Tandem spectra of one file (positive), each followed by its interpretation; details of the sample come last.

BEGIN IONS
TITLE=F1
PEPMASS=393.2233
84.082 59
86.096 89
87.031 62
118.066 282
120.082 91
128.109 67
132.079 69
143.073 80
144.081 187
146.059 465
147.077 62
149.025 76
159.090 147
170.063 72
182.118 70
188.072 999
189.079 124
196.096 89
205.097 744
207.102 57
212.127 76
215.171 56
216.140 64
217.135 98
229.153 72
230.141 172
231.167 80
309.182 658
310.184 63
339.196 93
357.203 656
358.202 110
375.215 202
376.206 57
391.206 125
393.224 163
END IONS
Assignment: Ion formula probably C17H33N2O8+. This scan alone may not settle the call. Observed at 82 s.
Peak assignments: m/z 84.082 C5H10N+; m/z 86.096 C5H12N+; m/z 118.066 C8H8N+; m/z 120.082 C8H10N+; m/z 144.081 C10H10N+; m/z 147.077 C5H11N2O3+; m/z 182.118 C10H16NO2+; m/z 188.072 C11H10NO2+; m/z 189.079 C11H11NO2+•; m/z 205.097 C11H13N2O2+; m/z 212.127 C11H18NO3+; m/z 216.140 C14H18NO+; m/z 230.141 C14H18N2O+•; m/z 309.182 C16H25N2O4+ loss of CH8O4; m/z 357.203 C17H29N2O6+ loss of 2 H2O; m/z 375.215 C17H31N2O7+ loss of H2O; m/z 393.224 C17H33N2O8+ precursor

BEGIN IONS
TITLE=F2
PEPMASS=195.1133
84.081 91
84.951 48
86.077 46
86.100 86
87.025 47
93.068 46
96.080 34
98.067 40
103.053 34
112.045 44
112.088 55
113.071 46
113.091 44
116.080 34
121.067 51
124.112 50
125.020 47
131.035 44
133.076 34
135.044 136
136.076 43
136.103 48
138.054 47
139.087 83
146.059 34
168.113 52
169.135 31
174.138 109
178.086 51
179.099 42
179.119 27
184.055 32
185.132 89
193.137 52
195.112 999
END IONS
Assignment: C10H15N2O2+; most likely C10H14N2O2 as [M+H]+. No structure assigned. Observed at 82 s.

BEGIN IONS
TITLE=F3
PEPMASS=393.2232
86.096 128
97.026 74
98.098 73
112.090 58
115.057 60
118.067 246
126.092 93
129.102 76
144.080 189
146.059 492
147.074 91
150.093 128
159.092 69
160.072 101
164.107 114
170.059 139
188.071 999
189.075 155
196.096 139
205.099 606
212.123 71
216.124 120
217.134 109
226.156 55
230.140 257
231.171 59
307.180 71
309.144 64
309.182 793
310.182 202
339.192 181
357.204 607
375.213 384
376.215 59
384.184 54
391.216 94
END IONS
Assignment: Ion formula probably C17H33N2O8+. This scan alone may not settle the call. Observed at 83 s.
Peak assignments: m/z 86.096 C5H12N+; m/z 126.092 C7H12NO+; m/z 129.102 C6H13N2O+; m/z 159.092 C10H11N2+; m/z 164.107 C10H14NO+; m/z 188.071 C11H10NO2+; m/z 196.096 C10H14NO3+; m/z 216.124 C10H18NO4+; m/z 230.140 C11H20NO4+; m/z 231.171 C11H23N2O3+; m/z 309.144 C15H21N2O5+ loss of C2H12O3; m/z 309.182 C16H25N2O4+ loss of CH8O4; m/z 339.192 C17H27N2O5+ loss of 3 H2O; m/z 357.204 C17H29N2O6+ loss of 2 H2O; m/z 375.213 C17H31N2O7+ loss of H2O

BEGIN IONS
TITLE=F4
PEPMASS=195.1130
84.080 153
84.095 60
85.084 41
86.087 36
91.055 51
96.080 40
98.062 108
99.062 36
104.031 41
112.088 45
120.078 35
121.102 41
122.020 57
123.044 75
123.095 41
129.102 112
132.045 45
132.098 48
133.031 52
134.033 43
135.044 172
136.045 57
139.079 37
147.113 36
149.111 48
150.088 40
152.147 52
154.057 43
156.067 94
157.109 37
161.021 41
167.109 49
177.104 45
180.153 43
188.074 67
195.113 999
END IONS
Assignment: Ion formula probably C10H15N2O2+. Observed at 83 s.

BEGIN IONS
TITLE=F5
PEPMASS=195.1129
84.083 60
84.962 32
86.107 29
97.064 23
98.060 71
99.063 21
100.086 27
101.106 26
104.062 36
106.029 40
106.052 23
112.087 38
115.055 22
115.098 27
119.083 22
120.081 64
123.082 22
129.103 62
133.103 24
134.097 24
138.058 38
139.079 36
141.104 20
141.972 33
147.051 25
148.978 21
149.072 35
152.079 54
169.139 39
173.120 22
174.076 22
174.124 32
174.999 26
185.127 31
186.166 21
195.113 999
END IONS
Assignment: Ion formula probably C10H15N2O2+. Observed at 84 s.

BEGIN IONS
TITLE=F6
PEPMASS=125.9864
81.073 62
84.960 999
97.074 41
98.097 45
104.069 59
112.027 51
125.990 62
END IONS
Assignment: Likely calcium adduct ion: CaC3H4NO2+. Observed at 84 s.

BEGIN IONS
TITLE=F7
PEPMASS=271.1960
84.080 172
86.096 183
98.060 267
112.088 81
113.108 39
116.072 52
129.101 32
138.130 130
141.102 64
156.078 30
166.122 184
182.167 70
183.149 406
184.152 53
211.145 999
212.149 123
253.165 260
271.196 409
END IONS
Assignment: Ion formula probably C12H24N5O2+. The selected precursor is its M+1 isotope peak. Observed at 84 s.

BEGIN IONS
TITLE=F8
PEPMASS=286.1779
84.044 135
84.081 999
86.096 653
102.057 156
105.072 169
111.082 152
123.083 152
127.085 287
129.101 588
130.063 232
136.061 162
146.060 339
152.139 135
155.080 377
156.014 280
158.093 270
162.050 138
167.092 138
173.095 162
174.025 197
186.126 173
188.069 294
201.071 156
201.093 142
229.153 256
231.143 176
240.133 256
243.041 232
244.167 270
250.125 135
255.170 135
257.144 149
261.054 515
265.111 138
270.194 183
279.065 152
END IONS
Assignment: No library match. No formula scored well. Neutral losses: C2H2O to 244.167. By mass alone: 111.082 C7H11O+, 86.096 C5H12N+, 84.081 C5H10N+, 84.044 C4H6NO+. Observed at 84 s.

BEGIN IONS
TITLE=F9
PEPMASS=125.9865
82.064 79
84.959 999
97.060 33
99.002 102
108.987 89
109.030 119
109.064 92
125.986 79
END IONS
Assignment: Reads as inorganic or metal-containing ion. Observed at 85 s.

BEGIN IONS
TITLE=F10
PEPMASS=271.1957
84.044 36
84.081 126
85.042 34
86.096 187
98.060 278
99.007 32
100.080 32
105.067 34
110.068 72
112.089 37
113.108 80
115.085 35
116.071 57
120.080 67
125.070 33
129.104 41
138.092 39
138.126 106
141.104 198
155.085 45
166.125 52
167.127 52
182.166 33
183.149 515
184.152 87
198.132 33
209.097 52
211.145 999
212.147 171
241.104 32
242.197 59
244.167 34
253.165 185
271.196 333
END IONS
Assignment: Ion formula probably C12H24N5O2+. The selected precursor is its M+1 isotope peak. Observed at 85 s.

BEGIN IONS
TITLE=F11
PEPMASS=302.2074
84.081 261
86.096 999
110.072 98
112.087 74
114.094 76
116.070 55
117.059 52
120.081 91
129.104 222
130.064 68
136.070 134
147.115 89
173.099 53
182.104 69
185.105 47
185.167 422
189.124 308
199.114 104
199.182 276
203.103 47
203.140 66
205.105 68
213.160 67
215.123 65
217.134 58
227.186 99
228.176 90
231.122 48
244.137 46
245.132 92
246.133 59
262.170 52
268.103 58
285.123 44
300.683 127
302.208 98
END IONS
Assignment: C14H28N3O4+; most likely C14H27N3O4 as [M+H]+. No structure assigned. Observed at 85 s.
Peak assignments: m/z 84.081 C5H10N+; m/z 86.096 C5H12N+; m/z 110.072 C5H8N3+; m/z 112.087 C5H10N3+; m/z 116.070 C5H10NO2+; m/z 120.081 C8H10N+; m/z 189.124 C8H17N2O3+; m/z 199.182 C11H23N2O+; m/z 203.103 C8H15N2O4+ loss of C6H13N; m/z 203.140 C9H19N2O3+ loss of C5H9NO; m/z 213.160 C11H21N2O2+ loss of C3H7NO2; m/z 217.134 C13H17N2O+ loss of CH11NO3; m/z 302.208 C14H28N3O4+ precursor
Candidates for C14H27N3O4 [M+H]+, with the chance of each: 9% Leu-Ile-Gly, CCC(C)C(NC(=O)C(N)CC(C)C)C(=O)NCC(=O)O; 8% Ile-Gly-Ile, CCC(C)C(N)C(=O)NCC(=O)NC(C(=O)O)C(C)CC; 8% Leu-Val-Ala, CC(C)CC(N)C(=O)NC(C(=O)NC(C)C(=O)O)C(C)C; 5% Ile-Val-Ala, CCC(C)C(N)C(=O)NC(C(=O)NC(C)C(=O)O)C(C)C; 70% not listed

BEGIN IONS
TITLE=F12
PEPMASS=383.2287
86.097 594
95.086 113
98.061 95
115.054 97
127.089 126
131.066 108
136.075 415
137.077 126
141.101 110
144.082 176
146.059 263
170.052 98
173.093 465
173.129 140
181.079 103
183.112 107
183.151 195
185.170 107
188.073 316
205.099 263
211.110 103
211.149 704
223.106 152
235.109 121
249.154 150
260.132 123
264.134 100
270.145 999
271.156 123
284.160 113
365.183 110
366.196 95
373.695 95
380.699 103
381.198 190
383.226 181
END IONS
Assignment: Ion formula probably C18H31N4O5+. This scan alone may not settle the call. Observed at 86 s.
Peak assignments: m/z 86.097 C5H12N+; m/z 95.086 C7H11+; m/z 98.061 C5H8NO+; m/z 115.054 C9H7+; m/z 136.075 C8H10NO+; m/z 144.082 C10H10N+; m/z 146.059 C7H6N4+•; m/z 173.093 C7H13N2O3+; m/z 173.129 C8H17N2O2+; m/z 183.112 C9H15N2O2+; m/z 205.099 C11H13N2O2+; m/z 211.149 C16H19+; m/z 223.106 C6H15N4O5+; m/z 235.109 C12H15N2O3+; m/z 264.134 C13H18N3O3+; m/z 270.145 C12H20N3O4+; m/z 284.160 C13H22N3O4+ loss of C5H9NO; m/z 383.226 C18H31N4O5+ precursor

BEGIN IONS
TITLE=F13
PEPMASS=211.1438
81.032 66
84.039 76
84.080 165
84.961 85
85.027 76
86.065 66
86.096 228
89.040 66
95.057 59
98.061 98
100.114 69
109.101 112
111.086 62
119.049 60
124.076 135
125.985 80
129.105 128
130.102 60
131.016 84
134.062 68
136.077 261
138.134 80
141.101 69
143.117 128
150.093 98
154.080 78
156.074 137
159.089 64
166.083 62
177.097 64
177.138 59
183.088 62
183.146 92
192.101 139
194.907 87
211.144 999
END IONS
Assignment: Ion formula probably C11H19N2O2+. Observed at 86 s.

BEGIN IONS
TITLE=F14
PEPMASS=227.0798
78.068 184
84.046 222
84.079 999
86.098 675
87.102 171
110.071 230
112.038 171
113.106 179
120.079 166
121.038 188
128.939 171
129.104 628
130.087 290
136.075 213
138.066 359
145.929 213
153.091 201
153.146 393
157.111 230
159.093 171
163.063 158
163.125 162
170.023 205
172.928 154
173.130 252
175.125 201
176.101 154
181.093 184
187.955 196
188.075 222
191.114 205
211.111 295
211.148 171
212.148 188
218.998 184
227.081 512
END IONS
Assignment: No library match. No formula scored well. Neutral losses: CH2O2 + H2O to 163.063. By mass alone: 130.087 C6H12NO2+, 110.071 C5H8N3+. Observed at 87 s.

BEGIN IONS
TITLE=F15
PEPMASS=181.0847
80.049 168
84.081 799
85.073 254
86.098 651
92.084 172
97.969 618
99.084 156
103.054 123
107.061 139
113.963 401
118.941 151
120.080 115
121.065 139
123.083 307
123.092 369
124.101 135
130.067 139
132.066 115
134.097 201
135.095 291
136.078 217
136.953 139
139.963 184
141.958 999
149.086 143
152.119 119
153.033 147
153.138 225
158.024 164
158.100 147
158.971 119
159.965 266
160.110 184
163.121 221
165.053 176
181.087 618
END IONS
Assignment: Reads as inorganic or metal-containing ion. This scan alone may not settle the call. Observed at 87 s.

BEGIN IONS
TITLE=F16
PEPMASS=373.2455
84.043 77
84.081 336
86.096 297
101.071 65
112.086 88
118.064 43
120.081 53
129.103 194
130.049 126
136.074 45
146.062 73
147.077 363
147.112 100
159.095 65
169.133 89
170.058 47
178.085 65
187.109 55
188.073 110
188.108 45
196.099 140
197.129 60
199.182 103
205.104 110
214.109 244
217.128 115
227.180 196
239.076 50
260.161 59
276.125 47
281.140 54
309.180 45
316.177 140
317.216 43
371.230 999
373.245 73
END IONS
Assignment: C17H33N4O5+; most likely C17H32N4O5 as [M+H]+. No structure assigned. Observed at 87 s.

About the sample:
Source: Eggerthella sinensis
Instrument: maXis
Preparation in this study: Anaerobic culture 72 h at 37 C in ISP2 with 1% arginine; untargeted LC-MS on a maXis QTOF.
Run details: time: 72 h; medium: ISP2 with 1% arginine; setting: anaerobic, 37 C; method: maXis; strain: DSM16107
Project: UCSF E lenta cultures of 30 isolates
